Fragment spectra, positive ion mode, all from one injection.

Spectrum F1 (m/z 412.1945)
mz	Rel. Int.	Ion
395.1676	608	C20H27O8+ loss of NH3
377.2020	387
377.1554	999
363.1438	352
359.1798	382
359.1480	420	C20H23O6+ loss of 2 H2O + NH3
349.1635	450	C19H25O6+ loss of CH5NO2
345.1320	373	C19H21O6+ loss of CH9NO2
335.1474	272	C18H23O6+ loss of C2H7NO2
331.1518	396	C19H23O5+ loss of CH7NO3
317.1369	410	C18H21O5+ loss of C2H9NO3
313.1411	250	C19H21O4+ loss of CH9NO4
303.1569	338	C18H23O4+
299.1619	256	C19H23O3+
299.1261	331	C18H19O4+
289.1417	344	C17H21O4+
271.1313	346	C17H19O3+
257.1163	220
Assignment: Ion C20H30NO8+, likely [M+NH4]+ of C20H26O8; structure open. This scan alone may not settle the call. (p = 0.92). Elutes at 6.4 min.

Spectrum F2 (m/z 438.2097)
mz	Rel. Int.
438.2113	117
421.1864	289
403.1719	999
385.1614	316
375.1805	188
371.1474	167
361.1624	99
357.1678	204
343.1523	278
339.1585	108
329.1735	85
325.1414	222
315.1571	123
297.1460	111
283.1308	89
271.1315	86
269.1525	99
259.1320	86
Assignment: Ion C22H32NO8+, likely [M+NH4]+ of C22H28O8; structure open. Elutes at 6.4 min.

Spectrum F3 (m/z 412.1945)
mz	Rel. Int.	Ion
395.1686	556	C20H27O8+ loss of NH3
377.1961	408
377.1573	999	C20H25O7+ loss of H2O + NH3
359.1834	496
359.1481	390	C20H23O6+ loss of 2 H2O + NH3
349.1634	568	C19H25O6+ loss of CH5NO2
349.1256	232	C18H21O7+ loss of C2H9NO
345.1318	404	C19H21O6+ loss of CH9NO2
335.1470	263	C18H23O6+ loss of C2H7NO2
331.1525	526	C19H23O5+ loss of CH7NO3
317.1362	349	C18H21O5+ loss of C2H9NO3
303.1577	227	C18H23O4+
299.1623	379	C19H23O3+
299.1259	306	C18H19O4+
271.1316	318	C17H19O3+
257.1524	250	C17H21O2+
257.1172	272
173.0953	233	C12H13O+
Assignment: Ion C20H30NO8+, likely [M+NH4]+ of C20H26O8; structure open. This scan alone may not settle the call. (p = 0.92). Elutes at 6.3 min.

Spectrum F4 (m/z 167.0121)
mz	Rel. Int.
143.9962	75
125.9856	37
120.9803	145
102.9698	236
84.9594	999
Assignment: Likely inorganic or metal-containing ion. (p = 0.80). Elutes at 6.1 min.

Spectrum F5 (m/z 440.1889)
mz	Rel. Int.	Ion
423.1580	672
405.1991	871
405.1452	999
387.1832	665
387.1338	475
377.1564	401
373.1262	382	C20H21O7+ loss of CH9NO2
359.1852	519
359.1465	674	C20H23O6+ loss of CH7NO3
345.1313	441	C19H21O6+ loss of C2H9NO3
341.1736	491
331.1530	407	C19H23O5+
327.1574	375	C20H23O4+
327.1207	346	C19H19O5+
317.1360	370	C18H21O5+
299.1258	451	C18H19O4+
285.1468	340	C18H21O3+
285.1103	344
Assignment: Ion C21H30NO9+, likely [M+NH4]+ of C21H26O9; structure open. (p = 0.91). Elutes at 6.0 min.

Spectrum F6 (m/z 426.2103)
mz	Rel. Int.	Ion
409.1890	481
391.1754	999
391.1347	362
377.1593	420
373.1631	609	C21H25O6+ loss of 2 H2O + NH3
363.1787	431	C20H27O6+ loss of CH5NO2
363.1409	251
359.1480	401	C20H23O6+ loss of CH9NO2
349.1641	267	C19H25O6+ loss of C2H7NO2
345.1689	346	C20H25O5+ loss of CH7NO3
331.1520	349	C19H23O5+ loss of C2H9NO3
331.1208	315
313.1418	361	C19H21O4+
303.1573	330	C18H23O4+
285.1471	342	C18H21O3+
271.1313	338
257.1153	264
215.1066	263	C14H15O2+
Assignment: Ion C21H32NO8+, likely [M+NH4]+ of C21H28O8; structure open. (p = 0.97). Elutes at 6.4 min.

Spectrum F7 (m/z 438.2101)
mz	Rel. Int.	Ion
421.1892	360
421.1433	223
403.1759	999
389.1590	216	C21H25O7+ loss of CH7NO
385.2021	206
385.1616	514	C22H25O6+ loss of 2 H2O + NH3
375.1816	395
371.1479	240	C21H23O6+ loss of CH9NO2
361.1631	217	C20H25O6+ loss of C2H7NO2
357.1678	431	C21H25O5+ loss of CH7NO3
343.1532	319	C20H23O5+ loss of C2H9NO3
329.1726	210	C20H25O4+
325.1413	281	C20H21O4+
315.1570	204	C19H23O4+
311.1623	251	C20H23O3+
297.1468	312	C19H21O3+
283.1313	236
173.0955	235	C12H13O+
Assignment: Ion C22H32NO8+, likely [M+NH4]+ of C22H28O8; structure open. (p = 0.94). Elutes at 6.2 min.

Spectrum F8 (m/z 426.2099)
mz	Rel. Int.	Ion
409.1931	433
409.1464	388
391.1759	999
391.1284	502
377.1576	318	C20H25O7+ loss of CH7NO
373.1628	586	C21H25O6+ loss of 2 H2O + NH3
363.1792	481	C20H27O6+ loss of CH5NO2
363.1409	320
359.1494	437
345.1689	505	C20H25O5+ loss of CH7NO3
345.1319	287	C19H21O6+ loss of C2H11NO2
341.1373	275	C20H21O5+ loss of CH11NO3
331.1524	504	C19H23O5+ loss of C2H9NO3
331.1154	408	C18H19O6+ loss of C3H13NO2
317.1367	361	C18H21O5+
313.1414	391	C19H21O4+
285.1470	387	C18H21O3+
271.1316	317
Assignment: Ion C21H32NO8+, likely [M+NH4]+ of C21H28O8; structure open. (p = 0.95). Elutes at 6.1 min.

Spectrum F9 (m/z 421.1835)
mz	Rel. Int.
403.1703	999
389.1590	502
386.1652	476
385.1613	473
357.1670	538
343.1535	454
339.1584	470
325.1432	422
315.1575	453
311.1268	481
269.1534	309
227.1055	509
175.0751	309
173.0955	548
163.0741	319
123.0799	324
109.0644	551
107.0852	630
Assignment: Neutral losses: CH2O2 + H2O to 357.1670. By mass alone: 123.0799 C8H11O+, 109.0644 C7H9O+, 107.0852 C8H11+. Elutes at 6.4 min.

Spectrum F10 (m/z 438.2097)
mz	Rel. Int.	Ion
421.1900	527
403.1749	999
403.1333	273
385.1627	533	C22H25O6+ loss of 2 H2O + NH3
375.1824	405
375.1417	220	C20H23O7+ loss of C2H9NO
361.1639	226	C20H25O6+ loss of C2H7NO2
357.1695	386	C21H25O5+ loss of CH7NO3
357.1317	215	C20H21O6+ loss of C2H11NO2
343.1522	263	C20H23O5+ loss of C2H9NO3
343.1158	200	C19H19O6+ loss of C3H13NO2
339.1590	247
315.1207	287
297.1457	282
241.1216	206	C16H17O2+
173.0953	200	C12H13O+
151.0746	213	C9H11O2+
107.0850	224	C8H11+
Assignment: Ion C22H32NO8+, likely [M+NH4]+ of C22H28O8; structure open. (p = 0.93). Elutes at 6.0 min.

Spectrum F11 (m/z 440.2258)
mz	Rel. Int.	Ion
423.2050	258
423.1545	407
405.1941	999
405.1499	532
387.1799	748	C22H27O6+ loss of 2 H2O + NH3
377.1956	300	C21H29O6+ loss of CH5NO2
377.1552	464
373.1637	332	C21H25O6+ loss of CH9NO2
373.1254	323
359.1846	392	C21H27O5+ loss of CH7NO3
355.1525	259	C21H23O5+ loss of CH11NO3
345.1684	341	C20H25O5+ loss of C2H9NO3
345.1332	357
327.1573	434	C20H23O4+
317.1365	277
303.1573	267	C18H23O4+
285.1463	381
161.0952	250	C11H13O+
Assignment: Ion C22H34NO8+, likely [M+NH4]+ of C22H30O8; structure open. (p = 0.94). Elutes at 6.4 min.

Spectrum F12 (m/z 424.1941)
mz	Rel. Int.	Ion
407.2082	239
407.1665	681
389.2039	624
389.1543	999
375.1431	312	C20H23O7+ loss of CH7NO
371.1877	413
371.1431	452
361.1629	527	C20H25O6+ loss of CH5NO2
357.1329	245	C20H21O6+ loss of CH9NO2
347.1476	267	C19H23O6+ loss of C2H7NO2
343.1868	430
343.1556	378
329.1742	323	C20H25O4+ loss of CH5NO4
329.1370	386	C19H21O5+ loss of C2H9NO3
315.1576	342	C19H23O4+
301.1413	349	C18H21O4+
297.1470	254	C19H21O3+
283.1309	314	C18H19O3+
Assignment: Ion C21H30NO8+, likely [M+NH4]+ of C21H26O8; structure open. (p = 0.91). Elutes at 6.3 min.

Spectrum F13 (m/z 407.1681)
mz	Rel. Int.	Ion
407.1663	999	C21H27O8+ (precursor)
389.1958	206
389.1531	325
371.1837	171
371.1475	192	C21H23O6+ loss of 2 H2O
361.1620	222	C20H25O6+ loss of CH2O2
347.1463	168	C19H23O6+ loss of C2H4O2
343.1521	221	C20H23O5+ loss of CH2O2 + H2O
329.1361	253	C19H21O5+ loss of C2H6O3
311.1264	159	C19H19O4+ loss of C2H8O4
301.1426	167	C18H21O4+
283.1309	216	C18H19O3+
269.1165	207	C17H17O3+
227.1051	174	C15H15O2+
173.0955	160	C12H13O+
135.0797	155	C9H11O+
109.0643	171	C7H9O+
85.0757	322
Assignment: Ion C21H27O8+, likely [M+H]+ of C21H26O8; structure open. (p = 0.84). Elutes at 6.1 min.
Possible structures for C21H26O8 [M+H]+ (probability): Ailantinol A, COC(=O)C(C)C1CC(=O)OC2CC3C(C)=CC(=O)C(O)C3(C)C3C(=O)OCC213, p=0.19 | C=C1C(O)C2(O)OCC34C(CC5C(C)=CC(=O)C(O)C5(C)C23)OC(=O)C(OC)C14, p=0.07 | other, p=0.74

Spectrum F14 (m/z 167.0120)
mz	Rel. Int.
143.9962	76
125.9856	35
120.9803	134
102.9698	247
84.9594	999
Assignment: Likely inorganic or metal-containing ion. (p = 0.80). Elutes at 6.4 min.

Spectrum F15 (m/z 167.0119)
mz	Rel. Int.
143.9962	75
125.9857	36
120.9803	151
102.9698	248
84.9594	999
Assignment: Likely inorganic or metal-containing ion. (p = 0.80). Elutes at 6.0 min.

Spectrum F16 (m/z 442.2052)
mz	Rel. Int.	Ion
425.1832	381
407.1699	999
393.1541	278	C20H25O8+ loss of CH7NO
389.1963	279
389.1570	610	C21H25O7+ loss of 2 H2O + NH3
379.1739	473	C20H27O7+ loss of CH5NO2
375.1422	365	C20H23O7+ loss of CH9NO2
361.1637	565	C20H25O6+ loss of CH7NO3
357.1317	272	C20H21O6+ loss of CH11NO3
347.1472	381	C19H23O6+ loss of C2H9NO3
347.1132	348
333.1306	279
329.1365	548	C19H21O5+
315.1199	350
301.1410	369
269.1154	275
259.1318	279	C16H19O3+
173.0953	302	C12H13O+
Assignment: Ion C21H32NO9+, likely [M+NH4]+ of C21H28O9; structure open. (p = 0.89). Elutes at 5.9 min.

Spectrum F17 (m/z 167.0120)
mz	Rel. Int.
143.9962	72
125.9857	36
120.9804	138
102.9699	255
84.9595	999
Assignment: Likely inorganic or metal-containing ion. (p = 0.80). Elutes at 6.2 min.

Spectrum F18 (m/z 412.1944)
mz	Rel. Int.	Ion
395.1688	518	C20H27O8+ loss of NH3
377.1960	247
377.1574	999	C20H25O7+ loss of H2O + NH3
363.1425	238	C19H23O7+ loss of CH7NO
359.1830	299
359.1462	410	C20H23O6+ loss of 2 H2O + NH3
349.1630	459	C19H25O6+ loss of CH5NO2
331.1520	497	C19H23O5+ loss of CH7NO3
317.1369	399	C18H21O5+ loss of C2H9NO3
313.1417	270	C19H21O4+ loss of CH9NO4
299.1264	280	C18H19O4+
289.1423	220	C17H21O4+
275.1256	220
271.1314	261	C17H19O3+
257.1164	273
229.1214	217	C15H17O2+
135.0800	228	C9H11O+
103.0385	296	C4H7O3+
Assignment: Ion C20H30NO8+, likely [M+NH4]+ of C20H26O8; structure open. This scan alone may not settle the call. (p = 0.91). Elutes at 6.0 min.

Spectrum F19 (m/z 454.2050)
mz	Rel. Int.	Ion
437.1777	410	C22H29O9+ loss of NH3
419.2084	258
419.1663	999
405.1537	255	C21H25O8+ loss of CH7NO
401.2002	392
401.1482	326
391.1765	378
387.1422	300	C21H23O7+ loss of CH9NO2
377.1583	238	C20H25O7+ loss of C2H7NO2
373.2007	234
373.1629	379	C21H25O6+ loss of CH7NO3
359.1480	438	C20H23O6+ loss of C2H9NO3
355.1521	289	C21H23O5+ loss of CH9NO4
345.1703	226
341.1378	237	C20H21O5+
327.1578	242	C20H23O4+
313.1410	287	C19H21O4+
267.1361	245
Assignment: Ion C22H32NO9+, likely [M+NH4]+ of C22H28O9; structure open. (p = 0.93). Elutes at 6.2 min.

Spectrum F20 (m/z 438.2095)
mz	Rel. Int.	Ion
421.1870	548
403.1752	999
403.1330	266
402.1941	261
389.1592	214	C21H25O7+ loss of CH7NO
385.2003	236
385.1600	450
375.1809	362
375.1396	272
361.1632	282	C20H25O6+ loss of C2H7NO2
357.1681	411	C21H25O5+ loss of CH7NO3
343.1528	351	C20H23O5+ loss of C2H9NO3
339.1582	219	C21H23O4+ loss of CH9NO4
315.1568	304	C19H23O4+
297.1463	281	C19H21O3+
269.1161	220
241.1214	221	C16H17O2+
239.1054	216	C16H15O2+
Assignment: Ion C22H32NO8+, likely [M+NH4]+ of C22H28O8; structure open. (p = 0.93). Elutes at 6.1 min.

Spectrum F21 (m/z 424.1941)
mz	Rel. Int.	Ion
407.1657	851
389.2040	537
389.1552	999
375.1416	320	C20H23O7+ loss of CH7NO
371.1870	374
371.1460	334
361.1630	564	C20H25O6+ loss of CH5NO2
357.1312	301	C20H21O6+ loss of CH9NO2
347.1476	375	C19H23O6+ loss of C2H7NO2
343.1896	357
343.1523	459	C20H23O5+ loss of CH7NO3
315.1581	255	C19H23O4+
311.1258	329	C19H19O4+
301.1416	349	C18H21O4+
297.1462	287	C19H21O3+
283.1314	283	C18H19O3+
255.1364	329	C17H19O2+
123.0800	257	C8H11O+
Assignment: Ion formula probably C21H30NO8+. This ion alone may not settle the call. (p = 0.90). Elutes at 6.1 min.

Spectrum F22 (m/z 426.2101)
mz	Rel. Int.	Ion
409.1918	360
409.1374	329
391.1765	999
391.1262	413
373.1633	540	C21H25O6+ loss of 2 H2O + NH3
363.1788	371	C20H27O6+ loss of CH5NO2
363.1429	321	C19H23O7+ loss of C2H9NO
359.1473	345	C20H23O6+ loss of CH9NO2
349.1632	232	C19H25O6+ loss of C2H7NO2
345.1684	491	C20H25O5+ loss of CH7NO3
331.1526	470	C19H23O5+ loss of C2H9NO3
331.1149	309
327.1578	327	C20H23O4+ loss of CH9NO4
317.1375	298	C18H21O5+
313.1414	324	C19H21O4+
285.1466	342	C18H21O3+
271.1314	335
243.1369	267	C16H19O2+
Assignment: Ion C21H32NO8+, likely [M+NH4]+ of C21H28O8; structure open. (p = 0.94). Elutes at 6.2 min.

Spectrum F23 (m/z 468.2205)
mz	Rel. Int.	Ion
451.1953	326	C23H31O9+ loss of NH3
433.1838	999	C23H29O8+ loss of H2O + NH3
419.1693	308	C22H27O8+ loss of CH7NO
415.1691	561
405.1908	447
401.1564	299	C22H25O7+ loss of CH9NO2
387.1801	283
373.1631	390	C21H25O6+ loss of C2H9NO3
369.1687	369	C22H25O5+ loss of CH9NO4
359.1474	230	C20H23O6+
355.1523	372	C21H23O5+
345.1686	277	C20H25O5+
345.1318	249
341.1738	204	C21H25O4+
327.1569	313	C20H23O4+
313.1419	328
161.0958	235	C11H13O+
109.0642	239	C7H9O+
Assignment: Ion C23H34NO9+, likely [M+NH4]+ of C23H30O9; structure open. (p = 0.89). Elutes at 6.4 min.

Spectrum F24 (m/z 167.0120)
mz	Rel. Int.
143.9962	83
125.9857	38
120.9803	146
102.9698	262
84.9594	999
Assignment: Likely inorganic or metal-containing ion. (p = 0.80). Elutes at 6.3 min.

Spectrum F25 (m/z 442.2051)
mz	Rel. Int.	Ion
425.1793	359	C21H29O9+ loss of NH3
407.1699	999
389.1956	353
389.1554	476
375.1421	421	C20H23O7+ loss of CH9NO2
365.1578	312	C19H25O7+ loss of C2H7NO2
361.1630	446	C20H25O6+ loss of CH7NO3
347.1482	404	C19H23O6+ loss of C2H9NO3
343.1525	353	C20H23O5+ loss of CH9NO4
333.1318	339	C18H21O6+
329.1381	372	C19H21O5+
319.1525	291	C18H23O5+
315.1577	303	C19H23O4+
315.1204	319	C18H19O5+
305.1367	286	C17H21O5+
301.1418	448	C18H21O4+
287.1265	280
151.0746	298	C9H11O2+
Assignment: Ion C21H32NO9+, likely [M+NH4]+ of C21H28O9; structure open. (p = 0.94). Elutes at 6.2 min.

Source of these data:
Source given for the study: environmental samples
Acquired on: Q Exactive
Material: soil dissolved organic matter
Extract: solid phase extraction (PPL), methanol
Setting: Amazon rain-forest soil
Method: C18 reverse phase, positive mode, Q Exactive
Data set: Soil DOM
Keywords: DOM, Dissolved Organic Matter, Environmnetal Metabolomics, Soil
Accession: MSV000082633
